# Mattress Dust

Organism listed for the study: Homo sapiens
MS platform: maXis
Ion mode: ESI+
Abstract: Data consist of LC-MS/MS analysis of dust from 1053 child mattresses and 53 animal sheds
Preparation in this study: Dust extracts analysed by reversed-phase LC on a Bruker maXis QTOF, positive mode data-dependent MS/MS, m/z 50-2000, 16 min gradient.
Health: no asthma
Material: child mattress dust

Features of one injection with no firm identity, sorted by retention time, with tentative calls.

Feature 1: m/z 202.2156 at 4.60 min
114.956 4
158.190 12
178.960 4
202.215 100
Ion C12H28NO+, likely [M+H]+ of C12H27NO; structure open. (p = 0.77).
Peak formulas, by exact mass: 202.215 C12H28NO+ (precursor) | 158.190 C10H24N+ loss of C2H4O

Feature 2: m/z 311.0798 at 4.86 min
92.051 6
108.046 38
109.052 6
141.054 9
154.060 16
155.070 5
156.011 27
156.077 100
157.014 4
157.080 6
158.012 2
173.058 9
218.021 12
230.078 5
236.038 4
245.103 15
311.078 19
Likely Sulfadimethoxine, COc1cc(NS(=O)(=O)c2ccc(N)cc2)nc(OC)n1 (C12H14N4O4S, [M+H]+). Class: Benzene and substituted derivatives. (p = 0.79).
Candidates for C12H14N4O4S [M+H]+, with the chance of each: Sulfadimethoxine, COc1cc(NS(=O)(=O)c2ccc(N)cc2)nc(OC)n1: 0.79 | sulphamoprine, COc1cc(OC)nc(NS(=O)(=O)c2ccc(N)cc2)n1: 0.09 | Sulfadoxine, COc1ncnc(NS(=O)(=O)c2ccc(N)cc2)c1OC: 0.05 | other: 0.07
Peak formulas, by exact mass: 311.078 C12H15N4O4S+ (precursor) | 245.103 C12H13N4O2+ loss of H2O2S | 156.077 C6H10N3O2+ from *Nc1cc(OC)nc(OC)n1 | 156.011 C6H6NO2S+ from *S(=O)(=O)c1ccc(N)cc1 | 155.070 C8H11O3+ | 154.060 C6H8N3O2+ from *Nc1cc(OC)nc(OC)n1 | 141.054 C7H9O3+

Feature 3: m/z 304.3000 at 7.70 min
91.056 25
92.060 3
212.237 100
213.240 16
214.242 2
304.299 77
[M]+ of C21H38N; probably Benzododecinium, CCCCCCCCCCCC[N+](C)(C)Cc1ccccc1 or a near isomer. A better scan would help confirm this. (p = 0.90).
Candidates for C21H38N [M]+, with the chance of each: Benzododecinium, CCCCCCCCCCCC[N+](C)(C)Cc1ccccc1: 0.90 | other: 0.10
Peak formulas, by exact mass: 304.299 C21H38N+ (precursor) | 212.237 C14H30N+ loss of C7H8

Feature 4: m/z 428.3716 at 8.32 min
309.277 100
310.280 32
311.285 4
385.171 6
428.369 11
Ion C25H50NO4+, likely [M]+ of C25H50NO4; structure open. (p = 0.84).
Candidates for C25H50NO4 [M]+, with the chance of each: CCCCCCCCC=CCCCCCCCC(=O)OCC[N+](C)(CCO)CCO: 0.38 | other: 0.62
Peak formulas, by exact mass: 428.369 C25H50NO4+ (precursor) | 309.277 C20H37O2+

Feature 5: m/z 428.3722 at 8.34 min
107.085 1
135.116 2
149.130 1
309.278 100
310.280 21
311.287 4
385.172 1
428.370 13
[M]+ of C25H50NO4; a weak lead is CCCCCCCCC=CCCCCCCCC(=O)OCC[N+](C)(CCO)CCO or something close to it. (p = 0.59).
Candidates for C25H50NO4 [M]+, with the chance of each: CCCCCCCCC=CCCCCCCCC(=O)OCC[N+](C)(CCO)CCO: 0.59 | other: 0.41
Peak formulas, by exact mass: 428.370 C25H50NO4+ (precursor) | 309.278 C20H37O2+

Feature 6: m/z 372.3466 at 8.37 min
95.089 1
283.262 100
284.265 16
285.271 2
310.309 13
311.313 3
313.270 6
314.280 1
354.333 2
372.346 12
Ion C22H46NO3+, likely [M+H]+ of C22H45NO3; structure open. (p = 0.82).
Candidates for C22H46NO3 [M]+, with the chance of each: 2-hexadecanoyloxyethyl-(2-hydroxyethyl)-dimethylazanium, CCCCCCCCCCCCCCCC(=O)OCC[N+](C)(C)CCO: 0.11 | other: 0.89
Peak formulas, by exact mass: 372.346 C22H46NO3+ (precursor) | 313.270 C19H37O3+ loss of C3H9N | 310.309 C20H40NO+ loss of C2H6O2 | 283.262 C18H35O2+ loss of C4H11NO

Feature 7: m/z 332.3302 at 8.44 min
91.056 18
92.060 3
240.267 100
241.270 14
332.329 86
[M]+ of C23H42N; a weak lead is dodecyl-[(4-ethylphenyl)methyl]-dimethylazanium, CCCCCCCCCCCC[N+](C)(C)Cc1ccc(CC)cc1 or something close to it. A better scan would help confirm this. (p = 0.54).
Candidates for C23H42N [M]+, with the chance of each: dodecyl-[(4-ethylphenyl)methyl]-dimethylazanium, CCCCCCCCCCCC[N+](C)(C)Cc1ccc(CC)cc1: 0.54 | other: 0.46
Peak formulas, by exact mass: 332.329 C23H42N+ (precursor) | 240.267 C16H34N+ loss of C7H8

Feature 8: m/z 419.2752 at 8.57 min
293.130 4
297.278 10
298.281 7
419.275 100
Best ion formula, uncertain: C23H40NaO5+. Another ion of the same compound would help confirm this.

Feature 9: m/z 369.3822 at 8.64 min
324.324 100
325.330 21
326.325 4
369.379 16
[M+H]+ of C23H48N2O; probably Stearamidopropyl dimethylamine, CCCCCCCCCCCCCCCCCC(=O)NCCCN(C)C or a near isomer. Class: Fatty Acyls. (p = 0.80).
Candidates for C23H48N2O [M+H]+, with the chance of each: Stearamidopropyl dimethylamine, CCCCCCCCCCCCCCCCCC(=O)NCCCN(C)C: 0.80 | other: 0.20
Peak formulas, by exact mass: 369.379 C23H49N2O+ (precursor) | 324.324 C21H42NO+ loss of C2H7N

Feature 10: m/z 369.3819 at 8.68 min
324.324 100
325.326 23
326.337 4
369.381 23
[M+H]+ of C23H48N2O; probably Stearamidopropyl dimethylamine, CCCCCCCCCCCCCCCCCC(=O)NCCCN(C)C or a near isomer. (p = 0.80).
Candidates for C23H48N2O [M+H]+, with the chance of each: Stearamidopropyl dimethylamine, CCCCCCCCCCCCCCCCCC(=O)NCCCN(C)C: 0.80 | other: 0.20
Peak formulas, by exact mass: 369.381 C23H49N2O+ (precursor) | 324.324 C21H42NO+ loss of C2H7N

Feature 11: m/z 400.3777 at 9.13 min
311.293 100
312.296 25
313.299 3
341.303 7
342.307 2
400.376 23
[M]+ of C24H50NO3; a weak lead is 2-hydroxyethyl-dimethyl-(2-octadecanoyloxyethyl)azanium, CCCCCCCCCCCCCCCCCC(=O)OCC[N+](C)(C)CCO or something close to it. (p = 0.59).
Candidates for C24H50NO3 [M]+, with the chance of each: 2-hydroxyethyl-dimethyl-(2-octadecanoyloxyethyl)azanium, CCCCCCCCCCCCCCCCCC(=O)OCC[N+](C)(C)CCO: 0.59 | other: 0.41
Peak formulas, by exact mass: 400.376 C24H50NO3+ (precursor) | 341.303 C21H41O3+ loss of C3H9N | 311.293 C20H39O2+ loss of C4H11NO

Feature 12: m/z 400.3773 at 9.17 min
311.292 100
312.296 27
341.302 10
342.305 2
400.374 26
Ion C24H50NO3+, likely [M]+ of C24H50NO3; structure open. (p = 0.81).
Peak formulas, by exact mass: 400.374 C24H50NO3+ (precursor) | 341.302 C21H41O3+ loss of C3H9N | 311.292 C20H39O2+ loss of C4H11NO

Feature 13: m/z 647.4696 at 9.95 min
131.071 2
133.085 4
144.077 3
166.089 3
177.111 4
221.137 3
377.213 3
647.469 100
Best ion formula, uncertain: C33H68NaO10+. (p = 0.59).
Candidates for C33H68O10 [M+Na]+, with the chance of each: CCCCCCCCCCCCCOCCOCCOCCOCCOCCOCCOCCOCCOCCOCC: 0.17 | CCCCCCCCCCCCCCCOCCOCCOCCOCCOCCOCCOCCOCCOCCO: 0.15 | CCCCCCCCCCCCOCC(C)OCC(C)OCC(C)OCCOCCOCCOCCOCCOCCO: 0.12 | other: 0.56
Peak formulas, by exact mass: 647.469 C33H68NaO10+ (precursor) | 377.213 C16H34NaO8+ | 221.137 C10H21O5+ | 131.071 C6H11O3+

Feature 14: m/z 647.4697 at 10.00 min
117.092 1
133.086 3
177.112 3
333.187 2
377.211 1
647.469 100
Ion C33H68NaO10+, likely [M+Na]+ of C33H68O10; structure open. (p = 0.72).
Candidates for C33H68O10 [M+Na]+, with the chance of each: CCCCCCCCCCCCCCCOCCOCCOCCOCCOCCOCCOCCOCCOCCO: 0.23 | CCCCCCCCCCCCOCC(C)OCC(C)OCC(C)OCCOCCOCCOCCOCCOCCO: 0.10 | CCCCCCCCCCCCCOCCOCCOCCOCCOCCOCCOCCOCCOCCOCC: 0.08 | other: 0.59
Peak formulas, by exact mass: 647.469 C33H68NaO10+ (precursor) | 377.211 C16H34NaO8+ | 117.092 C6H13O2+

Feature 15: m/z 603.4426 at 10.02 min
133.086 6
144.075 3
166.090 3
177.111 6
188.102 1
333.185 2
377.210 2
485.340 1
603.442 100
Ion C31H64NaO9+, likely [M+Na]+ of C31H64O9; structure open. (p = 0.78).
Candidates for C31H64O9 [M+Na]+, with the chance of each: CCCCCCCCCCCCCCCOCCOCCOCCOCCOCCOCCOCCOCCO: 0.28 | CCCCCCCCCCCCCOCCOCCOCCOCCOCCOCCOCCOCCOCC: 0.16 | CCCCCCCCCCCCOCC(C)OCC(C)OCC(C)OCCOCCOCCOCCOCCO: 0.04 | other: 0.52
Peak formulas, by exact mass: 603.442 C31H64NaO9+ (precursor) | 485.340 C25H50NaO7+ | 377.210 C16H34NaO8+ | 333.185 C14H30NaO7+

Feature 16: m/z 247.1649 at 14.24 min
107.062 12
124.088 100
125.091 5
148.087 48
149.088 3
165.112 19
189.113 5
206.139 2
Best ion formula, uncertain: C12H19N6+. (p = 0.74).
Peak formulas, by exact mass: 189.113 C10H13N4+ loss of C2H6N2 | 165.112 C8H13N4+ loss of C4H6N2 | 148.087 C8H10N3+ loss of C4H9N3 | 124.088 C6H10N3+ | 107.062 C6H7N2+

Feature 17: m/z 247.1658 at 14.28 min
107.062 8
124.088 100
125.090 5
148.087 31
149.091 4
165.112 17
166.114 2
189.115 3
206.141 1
Best ion formula, uncertain: C12H19N6+. (p = 0.74).
Peak formulas, by exact mass: 165.112 C8H13N4+ loss of C4H6N2 | 148.087 C8H10N3+ loss of C4H9N3 | 124.088 C6H10N3+ | 107.062 C6H7N2+
